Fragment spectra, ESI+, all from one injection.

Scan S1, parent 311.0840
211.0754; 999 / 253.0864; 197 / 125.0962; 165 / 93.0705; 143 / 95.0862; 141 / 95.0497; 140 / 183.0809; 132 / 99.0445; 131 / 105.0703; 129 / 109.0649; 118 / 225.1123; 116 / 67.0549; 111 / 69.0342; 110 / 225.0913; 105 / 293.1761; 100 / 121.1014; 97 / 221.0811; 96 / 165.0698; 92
Reads as metal adduct ion. It comes off at 2.4 min.

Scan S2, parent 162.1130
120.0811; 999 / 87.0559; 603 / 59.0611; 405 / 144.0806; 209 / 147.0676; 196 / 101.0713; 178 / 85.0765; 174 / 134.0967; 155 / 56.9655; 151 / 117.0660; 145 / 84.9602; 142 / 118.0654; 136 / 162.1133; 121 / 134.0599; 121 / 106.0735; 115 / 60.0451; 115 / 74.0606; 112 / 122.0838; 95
Best ion formula, uncertain: C7H16NO3+. It comes off at 2.4 min.

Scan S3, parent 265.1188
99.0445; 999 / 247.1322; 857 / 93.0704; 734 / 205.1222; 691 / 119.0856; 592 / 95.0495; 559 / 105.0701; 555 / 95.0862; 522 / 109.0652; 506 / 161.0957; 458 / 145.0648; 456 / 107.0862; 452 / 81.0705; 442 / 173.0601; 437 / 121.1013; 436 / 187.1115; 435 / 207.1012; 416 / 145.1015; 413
[M+H]+ of C13H16N2O4, probably Phenylacetylglutamine, NC(=O)CCC(NC(=O)Cc1ccccc1)C(=O)O. Class: Carboxylic acids and derivatives. A better scan would help confirm this. It comes off at 2.4 min.
Possible structures for C13H16N2O4 [M+H]+ (probability): Phenylacetylglutamine, NC(=O)CCC(NC(=O)Cc1ccccc1)C(=O)O: 74% | other: 26%
Peak formulas, by exact mass: m/z 207.1012 C12H15O3+ (loss of CH2N2O) | m/z 173.0601 C11H9O2+ (loss of C2H8N2O2) | m/z 161.0957 C11H13O+ | m/z 145.1015 C11H13+ | m/z 145.0648 C10H9O+ | m/z 119.0856 C9H11+ | m/z 109.0652 C7H9O+ | m/z 107.0862 C8H11+ | m/z 105.0701 C8H9+ | m/z 99.0445 C5H7O2+ | m/z 95.0862 C7H11+ | m/z 95.0495 C6H7O+ | m/z 93.0704 C7H9+ (piece *Cc1ccccc1) | m/z 81.0705 C6H9+

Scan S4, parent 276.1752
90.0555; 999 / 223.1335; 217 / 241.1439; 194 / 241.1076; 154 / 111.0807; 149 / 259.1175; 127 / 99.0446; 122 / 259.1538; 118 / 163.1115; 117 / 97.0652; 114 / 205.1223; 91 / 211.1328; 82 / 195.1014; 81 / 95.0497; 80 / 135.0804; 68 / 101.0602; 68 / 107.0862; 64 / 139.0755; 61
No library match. No formula scored well. Fragments with one fitting formula: 90.0555 C3H8NO2+. It comes off at 2.4 min.

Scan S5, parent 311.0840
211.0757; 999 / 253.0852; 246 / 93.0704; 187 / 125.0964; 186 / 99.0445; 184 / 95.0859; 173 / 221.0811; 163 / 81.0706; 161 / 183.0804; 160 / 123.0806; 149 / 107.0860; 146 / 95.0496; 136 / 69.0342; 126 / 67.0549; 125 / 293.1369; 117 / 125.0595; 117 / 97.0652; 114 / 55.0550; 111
Reads as metal adduct ion. It comes off at 2.4 min.

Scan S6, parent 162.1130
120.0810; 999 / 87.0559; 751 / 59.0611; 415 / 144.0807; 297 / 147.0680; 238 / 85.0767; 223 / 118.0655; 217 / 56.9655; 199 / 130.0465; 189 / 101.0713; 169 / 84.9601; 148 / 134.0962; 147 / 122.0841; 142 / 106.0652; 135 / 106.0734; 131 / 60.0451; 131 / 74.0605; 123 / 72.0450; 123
Best ion formula, uncertain: C7H16NO3+. It comes off at 2.4 min.

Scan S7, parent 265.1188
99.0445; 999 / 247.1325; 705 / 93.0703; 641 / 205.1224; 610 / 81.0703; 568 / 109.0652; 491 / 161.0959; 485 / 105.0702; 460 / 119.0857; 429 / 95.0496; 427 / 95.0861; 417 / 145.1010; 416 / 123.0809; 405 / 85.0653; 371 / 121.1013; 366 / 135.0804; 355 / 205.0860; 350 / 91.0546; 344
[M+H]+ of C13H16N2O4, probably Phenylacetylglutamine, NC(=O)CCC(NC(=O)Cc1ccccc1)C(=O)O. Class: Carboxylic acids and derivatives. A better scan would help confirm this. It comes off at 2.4 min.
Possible structures for C13H16N2O4 [M+H]+ (probability): Phenylacetylglutamine, NC(=O)CCC(NC(=O)Cc1ccccc1)C(=O)O: 74% | other: 26%
Peak formulas, by exact mass: m/z 205.0860 C12H13O3+ (loss of CH4N2O) | m/z 161.0959 C11H13O+ | m/z 145.1010 C11H13+ | m/z 135.0804 C9H11O+ | m/z 123.0809 C8H11O+ | m/z 119.0857 C9H11+ | m/z 109.0652 C7H9O+ | m/z 105.0702 C8H9+ | m/z 99.0445 C5H7O2+ | m/z 95.0861 C7H11+ | m/z 95.0496 C6H7O+ | m/z 93.0703 C7H9+ (piece *Cc1ccccc1) | m/z 91.0546 C7H7+ benzyl/tropylium | m/z 85.0653 C5H9O+ | m/z 81.0703 C6H9+

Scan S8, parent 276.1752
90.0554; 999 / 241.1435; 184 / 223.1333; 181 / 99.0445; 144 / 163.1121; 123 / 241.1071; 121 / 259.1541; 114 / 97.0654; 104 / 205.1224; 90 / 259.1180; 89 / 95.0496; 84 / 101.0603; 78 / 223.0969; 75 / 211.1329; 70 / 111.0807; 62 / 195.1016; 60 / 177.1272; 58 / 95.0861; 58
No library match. No formula scored well. Fragments with one fitting formula: 101.0603 C5H9O2+, 97.0654 C6H9O+, 95.0861 C7H11+, 90.0554 C3H8NO2+. It comes off at 2.5 min.

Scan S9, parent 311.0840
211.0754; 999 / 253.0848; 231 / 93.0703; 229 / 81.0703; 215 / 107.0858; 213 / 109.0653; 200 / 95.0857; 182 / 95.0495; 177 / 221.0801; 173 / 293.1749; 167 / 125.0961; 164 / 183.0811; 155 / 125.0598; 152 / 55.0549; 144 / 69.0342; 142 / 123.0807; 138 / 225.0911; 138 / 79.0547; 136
Reads as metal adduct ion. It comes off at 2.5 min.

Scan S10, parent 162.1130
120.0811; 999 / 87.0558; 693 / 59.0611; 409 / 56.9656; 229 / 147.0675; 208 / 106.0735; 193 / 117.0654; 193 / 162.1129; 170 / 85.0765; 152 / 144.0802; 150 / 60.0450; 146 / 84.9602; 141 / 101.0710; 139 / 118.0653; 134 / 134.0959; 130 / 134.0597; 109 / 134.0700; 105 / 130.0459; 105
Best ion formula, uncertain: C7H16NO3+. It comes off at 2.5 min.

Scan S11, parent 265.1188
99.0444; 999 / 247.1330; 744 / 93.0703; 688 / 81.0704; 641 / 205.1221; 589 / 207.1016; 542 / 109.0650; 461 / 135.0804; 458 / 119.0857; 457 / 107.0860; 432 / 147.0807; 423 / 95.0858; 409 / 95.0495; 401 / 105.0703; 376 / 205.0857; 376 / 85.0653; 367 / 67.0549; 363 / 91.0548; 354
[M+H]+ of C13H16N2O4, probably Phenylacetylglutamine, NC(=O)CCC(NC(=O)Cc1ccccc1)C(=O)O. A better scan would help confirm this. It comes off at 2.5 min.
Possible structures for C13H16N2O4 [M+H]+ (probability): Phenylacetylglutamine, NC(=O)CCC(NC(=O)Cc1ccccc1)C(=O)O: 74% | other: 26%
Peak formulas, by exact mass: m/z 207.1016 C12H15O3+ (loss of CH2N2O) | m/z 205.0857 C12H13O3+ (loss of CH4N2O) | m/z 147.0807 C10H11O+ | m/z 135.0804 C9H11O+ | m/z 119.0857 C9H11+ | m/z 109.0650 C7H9O+ | m/z 107.0860 C8H11+ | m/z 105.0703 C8H9+ | m/z 99.0444 C5H7O2+ | m/z 95.0858 C7H11+ | m/z 95.0495 C6H7O+ | m/z 93.0703 C7H9+ (piece *Cc1ccccc1) | m/z 91.0548 C7H7+ benzyl/tropylium | m/z 85.0653 C5H9O+ | m/z 81.0704 C6H9+ | m/z 67.0549 C5H7+

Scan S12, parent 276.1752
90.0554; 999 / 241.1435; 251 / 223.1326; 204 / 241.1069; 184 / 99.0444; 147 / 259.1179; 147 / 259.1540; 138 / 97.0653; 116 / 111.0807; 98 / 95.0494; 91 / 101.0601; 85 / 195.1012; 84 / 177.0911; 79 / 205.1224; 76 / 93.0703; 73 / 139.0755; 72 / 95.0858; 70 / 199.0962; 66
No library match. No formula scored well. Fragments with one fitting formula: 95.0858 C7H11+, 93.0703 C7H9+, 90.0554 C3H8NO2+. It comes off at 2.5 min.

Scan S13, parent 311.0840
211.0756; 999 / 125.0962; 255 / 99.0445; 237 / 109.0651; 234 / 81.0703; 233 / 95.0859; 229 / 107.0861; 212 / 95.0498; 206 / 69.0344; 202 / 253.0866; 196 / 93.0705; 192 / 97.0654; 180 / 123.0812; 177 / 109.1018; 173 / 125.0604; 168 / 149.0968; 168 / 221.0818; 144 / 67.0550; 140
Best ion formula, uncertain: C12H15N4O4S+. A better scan would help confirm this. It comes off at 2.5 min.
Peak formulas, by exact mass: m/z 253.0866 C11H15N3O2S+• | m/z 149.0968 C10H13O+ | m/z 125.0962 C8H13O+ | m/z 125.0604 C7H9O2+ | m/z 123.0812 C8H11O+ | m/z 109.1018 C8H13+ | m/z 109.0651 C7H9O+ | m/z 107.0861 C8H11+ | m/z 99.0445 C5H7O2+ | m/z 97.0654 C6H9O+ | m/z 95.0859 C7H11+ | m/z 95.0498 C6H7O+ | m/z 93.0705 C7H9+ | m/z 81.0703 C6H9+ | m/z 69.0344 C4H5O+ | m/z 67.0550 C5H7+

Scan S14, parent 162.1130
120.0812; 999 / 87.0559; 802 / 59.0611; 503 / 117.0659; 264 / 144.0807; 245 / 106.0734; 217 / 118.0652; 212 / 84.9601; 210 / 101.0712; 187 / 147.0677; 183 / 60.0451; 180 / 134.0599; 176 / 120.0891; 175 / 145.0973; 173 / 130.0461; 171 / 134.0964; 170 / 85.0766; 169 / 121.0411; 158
Best ion formula, uncertain: C7H16NO3+. It comes off at 2.5 min.

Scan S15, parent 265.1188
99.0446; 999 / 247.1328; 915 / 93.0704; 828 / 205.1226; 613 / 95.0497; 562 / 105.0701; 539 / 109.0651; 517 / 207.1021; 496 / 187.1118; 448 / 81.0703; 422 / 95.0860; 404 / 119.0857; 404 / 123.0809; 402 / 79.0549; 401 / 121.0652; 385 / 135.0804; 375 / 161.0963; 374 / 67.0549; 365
[M+H]+ of C13H16N2O4, probably Phenylacetylglutamine, NC(=O)CCC(NC(=O)Cc1ccccc1)C(=O)O. Class: Carboxylic acids and derivatives. A better scan would help confirm this. It comes off at 2.5 min.
Possible structures for C13H16N2O4 [M+H]+ (probability): Phenylacetylglutamine, NC(=O)CCC(NC(=O)Cc1ccccc1)C(=O)O: 72% | NC(=O)CCC(NC(=O)C=CC1C=CC=C1)C(=O)O (in silico): 3% | other: 25%
Peak formulas, by exact mass: m/z 207.1021 C12H15O3+ (loss of CH2N2O) | m/z 161.0963 C11H13O+ | m/z 135.0804 C9H11O+ | m/z 123.0809 C8H11O+ | m/z 121.0652 C8H9O+ (piece *C(=O)Cc1ccccc1) | m/z 119.0857 C9H11+ | m/z 109.0651 C7H9O+ | m/z 105.0701 C8H9+ | m/z 99.0446 C5H7O2+ | m/z 95.0860 C7H11+ | m/z 95.0497 C6H7O+ | m/z 93.0704 C7H9+ (piece *Cc1ccccc1) | m/z 81.0703 C6H9+ | m/z 79.0549 C6H7+ (piece *c1ccccc1) | m/z 67.0549 C5H7+

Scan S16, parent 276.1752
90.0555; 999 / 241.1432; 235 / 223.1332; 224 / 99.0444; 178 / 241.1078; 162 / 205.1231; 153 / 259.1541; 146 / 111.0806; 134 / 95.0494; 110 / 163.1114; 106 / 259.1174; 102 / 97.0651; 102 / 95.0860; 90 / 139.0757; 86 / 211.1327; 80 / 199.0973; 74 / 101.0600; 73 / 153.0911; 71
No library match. No formula scored well. Fragments with one fitting formula: 95.0860 C7H11+, 90.0555 C3H8NO2+. It comes off at 2.5 min.

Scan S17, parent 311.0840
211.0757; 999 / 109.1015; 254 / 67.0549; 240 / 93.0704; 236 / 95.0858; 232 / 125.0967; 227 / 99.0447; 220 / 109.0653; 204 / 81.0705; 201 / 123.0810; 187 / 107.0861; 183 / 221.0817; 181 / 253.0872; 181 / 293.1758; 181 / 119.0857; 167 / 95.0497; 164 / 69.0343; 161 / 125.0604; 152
Best ion formula, uncertain: C12H15N4O4S+. A better scan would help confirm this. It comes off at 2.5 min.
Peak formulas, by exact mass: m/z 253.0872 C11H15N3O2S+• | m/z 125.0967 C8H13O+ | m/z 125.0604 C7H9O2+ | m/z 123.0810 C8H11O+ | m/z 119.0857 C9H11+ | m/z 109.1015 C8H13+ | m/z 109.0653 C7H9O+ | m/z 107.0861 C8H11+ | m/z 99.0447 C5H7O2+ | m/z 95.0858 C7H11+ | m/z 95.0497 C6H7O+ | m/z 93.0704 C7H9+ | m/z 81.0705 C6H9+ | m/z 69.0343 C4H5O+ | m/z 67.0549 C5H7+

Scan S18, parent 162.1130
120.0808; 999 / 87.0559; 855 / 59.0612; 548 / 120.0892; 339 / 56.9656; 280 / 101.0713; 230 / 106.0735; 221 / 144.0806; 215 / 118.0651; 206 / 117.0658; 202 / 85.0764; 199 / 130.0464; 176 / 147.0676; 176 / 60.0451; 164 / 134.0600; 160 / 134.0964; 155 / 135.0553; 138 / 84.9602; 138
Best ion formula, uncertain: C7H16NO3+. It comes off at 2.5 min.

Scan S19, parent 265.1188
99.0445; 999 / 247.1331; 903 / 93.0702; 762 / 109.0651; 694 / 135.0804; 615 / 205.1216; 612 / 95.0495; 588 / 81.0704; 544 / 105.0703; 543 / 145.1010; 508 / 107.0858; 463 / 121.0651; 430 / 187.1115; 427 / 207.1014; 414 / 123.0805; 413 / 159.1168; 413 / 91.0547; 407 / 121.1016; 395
[M+H]+ of C13H16N2O4, probably Phenylacetylglutamine, NC(=O)CCC(NC(=O)Cc1ccccc1)C(=O)O. A better scan would help confirm this. It comes off at 2.5 min.
Possible structures for C13H16N2O4 [M+H]+ (probability): Phenylacetylglutamine, NC(=O)CCC(NC(=O)Cc1ccccc1)C(=O)O: 72% | NC(=O)CCC(NC(=O)C=CC1C=CC=C1)C(=O)O (in silico): 3% | other: 25%
Peak formulas, by exact mass: m/z 207.1014 C12H15O3+ (loss of CH2N2O) | m/z 159.1168 C12H15+ | m/z 145.1010 C11H13+ | m/z 135.0804 C9H11O+ | m/z 123.0805 C8H11O+ | m/z 121.0651 C8H9O+ (piece *C(=O)Cc1ccccc1) | m/z 109.0651 C7H9O+ | m/z 107.0858 C8H11+ | m/z 105.0703 C8H9+ | m/z 99.0445 C5H7O2+ | m/z 95.0495 C6H7O+ | m/z 93.0702 C7H9+ (piece *Cc1ccccc1) | m/z 91.0547 C7H7+ benzyl/tropylium | m/z 81.0704 C6H9+

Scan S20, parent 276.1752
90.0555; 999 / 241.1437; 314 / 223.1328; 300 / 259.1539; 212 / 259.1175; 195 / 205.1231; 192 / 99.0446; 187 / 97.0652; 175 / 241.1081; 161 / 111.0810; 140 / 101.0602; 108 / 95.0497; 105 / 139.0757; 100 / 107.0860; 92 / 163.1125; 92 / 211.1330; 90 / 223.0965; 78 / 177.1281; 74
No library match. No formula scored well. Fragments with one fitting formula: 111.0810 C7H11O+, 99.0446 C5H7O2+, 90.0555 C3H8NO2+. It comes off at 2.5 min.

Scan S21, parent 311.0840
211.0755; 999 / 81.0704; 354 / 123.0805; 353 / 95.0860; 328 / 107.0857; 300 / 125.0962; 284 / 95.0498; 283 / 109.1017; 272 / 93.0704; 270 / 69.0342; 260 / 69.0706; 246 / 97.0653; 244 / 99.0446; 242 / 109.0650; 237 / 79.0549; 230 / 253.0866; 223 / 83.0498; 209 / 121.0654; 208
Best ion formula, uncertain: C12H15N4O4S+. A better scan would help confirm this. It comes off at 2.5 min.
Peak formulas, by exact mass: m/z 253.0866 C11H15N3O2S+• | m/z 125.0962 C8H13O+ | m/z 123.0805 C8H11O+ | m/z 121.0654 C8H9O+ | m/z 109.1017 C8H13+ | m/z 109.0650 C7H9O+ | m/z 107.0857 C8H11+ | m/z 99.0446 C5H7O2+ | m/z 97.0653 C6H9O+ | m/z 95.0860 C7H11+ | m/z 95.0498 C6H7O+ | m/z 93.0704 C7H9+ | m/z 83.0498 C5H7O+ | m/z 81.0704 C6H9+ | m/z 79.0549 C6H7+ | m/z 69.0706 C5H9+ | m/z 69.0342 C4H5O+

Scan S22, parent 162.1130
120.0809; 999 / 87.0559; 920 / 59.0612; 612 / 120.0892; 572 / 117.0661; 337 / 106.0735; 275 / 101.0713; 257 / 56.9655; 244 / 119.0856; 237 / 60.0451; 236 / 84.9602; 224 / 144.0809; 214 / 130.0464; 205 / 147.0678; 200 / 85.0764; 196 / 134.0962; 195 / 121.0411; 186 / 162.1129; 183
Best ion formula, uncertain: C7H16NO3+. Much of the strong signal is not assigned to this ion. It comes off at 2.5 min.

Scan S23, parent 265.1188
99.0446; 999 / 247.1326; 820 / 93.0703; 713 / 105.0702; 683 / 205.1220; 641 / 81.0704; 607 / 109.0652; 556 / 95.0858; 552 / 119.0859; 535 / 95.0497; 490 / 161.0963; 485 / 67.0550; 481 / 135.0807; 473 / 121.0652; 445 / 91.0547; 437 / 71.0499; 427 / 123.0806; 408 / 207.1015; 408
[M+H]+ of C13H16N2O4, probably Phenylacetylglutamine, NC(=O)CCC(NC(=O)Cc1ccccc1)C(=O)O. Class: Carboxylic acids and derivatives. A better scan would help confirm this. It comes off at 2.5 min.
Possible structures for C13H16N2O4 [M+H]+ (probability): Phenylacetylglutamine, NC(=O)CCC(NC(=O)Cc1ccccc1)C(=O)O: 73% | other: 27%
Peak formulas, by exact mass: m/z 207.1015 C12H15O3+ (loss of CH2N2O) | m/z 161.0963 C11H13O+ | m/z 135.0807 C9H11O+ | m/z 123.0806 C8H11O+ | m/z 121.0652 C8H9O+ (piece *C(=O)Cc1ccccc1) | m/z 119.0859 C9H11+ | m/z 109.0652 C7H9O+ | m/z 105.0702 C8H9+ | m/z 99.0446 C5H7O2+ | m/z 95.0858 C7H11+ | m/z 95.0497 C6H7O+ | m/z 93.0703 C7H9+ (piece *Cc1ccccc1) | m/z 91.0547 C7H7+ benzyl/tropylium | m/z 81.0704 C6H9+ | m/z 71.0499 C4H7O+ | m/z 67.0550 C5H7+

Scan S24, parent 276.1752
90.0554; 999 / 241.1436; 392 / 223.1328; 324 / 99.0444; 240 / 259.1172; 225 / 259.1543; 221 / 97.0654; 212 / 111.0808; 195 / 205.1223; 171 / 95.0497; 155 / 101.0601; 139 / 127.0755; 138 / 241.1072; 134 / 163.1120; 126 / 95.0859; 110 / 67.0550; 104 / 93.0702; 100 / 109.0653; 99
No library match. No formula scored well. Fragments with one fitting formula: 97.0654 C6H9O+, 95.0859 C7H11+, 93.0702 C7H9+, 90.0554 C3H8NO2+, 67.0550 C5H7+. It comes off at 2.5 min.

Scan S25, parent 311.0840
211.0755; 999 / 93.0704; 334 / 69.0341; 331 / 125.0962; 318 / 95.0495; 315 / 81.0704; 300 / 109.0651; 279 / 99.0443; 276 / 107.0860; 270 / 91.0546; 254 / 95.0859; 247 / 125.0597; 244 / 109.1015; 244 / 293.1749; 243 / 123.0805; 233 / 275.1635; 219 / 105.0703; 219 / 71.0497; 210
Best ion formula, uncertain: C12H15N4O4S+. A better scan would help confirm this. It comes off at 2.5 min.
Peak formulas, by exact mass: m/z 125.0962 C8H13O+ | m/z 125.0597 C7H9O2+ | m/z 123.0805 C8H11O+ | m/z 109.1015 C8H13+ | m/z 109.0651 C7H9O+ | m/z 107.0860 C8H11+ | m/z 105.0703 C8H9+ | m/z 99.0443 C5H7O2+ | m/z 95.0859 C7H11+ | m/z 95.0495 C6H7O+ | m/z 93.0704 C7H9+ | m/z 91.0546 C7H7+ | m/z 81.0704 C6H9+ | m/z 71.0497 C4H7O+ | m/z 69.0341 C4H5O+

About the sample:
Source given for the study: chemicals
Acquired on: Q Exactive Plus
Time: 45 min
Setting: Metal surface
Material: carnitine
Dose: 50 uM
Dataset: Swabbing Project Massive Documents data
MassIVE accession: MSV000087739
